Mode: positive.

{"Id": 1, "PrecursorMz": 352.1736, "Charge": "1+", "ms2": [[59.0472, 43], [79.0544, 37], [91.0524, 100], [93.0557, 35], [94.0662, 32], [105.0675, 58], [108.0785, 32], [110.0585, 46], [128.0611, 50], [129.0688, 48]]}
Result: Ion formula probably C18H26NO6+. tR 1.2 min.

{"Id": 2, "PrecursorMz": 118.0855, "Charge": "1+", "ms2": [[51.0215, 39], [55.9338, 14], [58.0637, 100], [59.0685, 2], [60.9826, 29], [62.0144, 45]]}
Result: Ion formula probably C5H12NO2+. Confidence 0.64. tR 1.2 min.
Peak formulas, by exact mass: 58.0637 C3H8N+ (loss of C2H4O2); 51.0215 C4H3+ (loss of CH9NO2)

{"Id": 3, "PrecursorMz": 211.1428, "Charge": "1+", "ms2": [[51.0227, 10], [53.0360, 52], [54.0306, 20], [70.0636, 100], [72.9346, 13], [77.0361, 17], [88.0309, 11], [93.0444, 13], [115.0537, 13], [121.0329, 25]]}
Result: Ion C11H19N2O2+, likely [M+H]+ of C11H18N2O2; structure open. Class: Carboxylic acids and derivatives. This scan alone may not settle the call. Confidence 0.93. tR 1.2 min.
Peak formulas, by exact mass: 115.0537 C9H7+ (loss of C2H12N2O2); 93.0444 C5H5N2+ (loss of C6H14O2); 70.0636 C4H8N+ (loss of C7H11NO2); 51.0227 C4H3+ (loss of C7H16N2O2)
Candidates for C11H18N2O2 [M+H]+, with the chance of each: Cyclo(proline-leucine), CC(C)CC1NC(=O)C2CCCN2C1=O 0.47; something else 0.53

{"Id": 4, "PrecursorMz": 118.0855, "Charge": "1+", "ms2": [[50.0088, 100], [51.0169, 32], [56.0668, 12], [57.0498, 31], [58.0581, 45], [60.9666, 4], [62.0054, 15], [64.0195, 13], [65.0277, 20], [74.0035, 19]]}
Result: Composition C5H12NO2+; not identified further. This scan alone may not settle the call. Some main peaks are unassigned, so the spectrum may be mixed. tR 1.3 min.

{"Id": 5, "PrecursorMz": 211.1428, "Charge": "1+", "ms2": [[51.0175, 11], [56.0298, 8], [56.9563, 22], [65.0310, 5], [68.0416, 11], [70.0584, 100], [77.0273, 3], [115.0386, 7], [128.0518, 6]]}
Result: Composition C11H19N2O2+; not identified further. This scan alone may not settle the call. Some main peaks are unassigned, so the spectrum may be mixed. tR 1.3 min.

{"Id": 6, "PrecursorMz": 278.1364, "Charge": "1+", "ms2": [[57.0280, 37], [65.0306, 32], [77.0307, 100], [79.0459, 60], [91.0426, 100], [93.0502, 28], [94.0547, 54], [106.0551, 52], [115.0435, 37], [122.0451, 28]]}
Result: Ion formula probably C15H20NO4+. This scan alone may not settle the call. Some main peaks are unassigned, so the spectrum may be mixed. tR 1.4 min.

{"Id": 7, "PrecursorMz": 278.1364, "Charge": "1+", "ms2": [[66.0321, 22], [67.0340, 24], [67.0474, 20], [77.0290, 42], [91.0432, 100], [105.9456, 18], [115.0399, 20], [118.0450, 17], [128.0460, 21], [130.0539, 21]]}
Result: Ion formula probably C15H20NO4+. This scan alone may not settle the call. Some main peaks are unassigned, so the spectrum may be mixed. tR 1.4 min.

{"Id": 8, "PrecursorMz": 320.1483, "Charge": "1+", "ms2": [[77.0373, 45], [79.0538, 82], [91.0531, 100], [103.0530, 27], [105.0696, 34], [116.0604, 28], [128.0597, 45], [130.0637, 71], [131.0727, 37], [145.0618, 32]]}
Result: Ion C17H22NO5+, likely [M+H]+ of C17H21NO5; structure open. This scan alone may not settle the call. Confidence 0.73. tR 1.4 min.
Peak formulas, by exact mass: 130.0637 C9H8N+ (loss of C8H14O5); 105.0696 C8H9+; 103.0530 C8H7+; 91.0531 C7H7+; 79.0538 C6H7+; 77.0373 C6H5+

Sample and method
Source: Antarctic bacteria
MS platform: Agilent QTOF
Medium: ES
Data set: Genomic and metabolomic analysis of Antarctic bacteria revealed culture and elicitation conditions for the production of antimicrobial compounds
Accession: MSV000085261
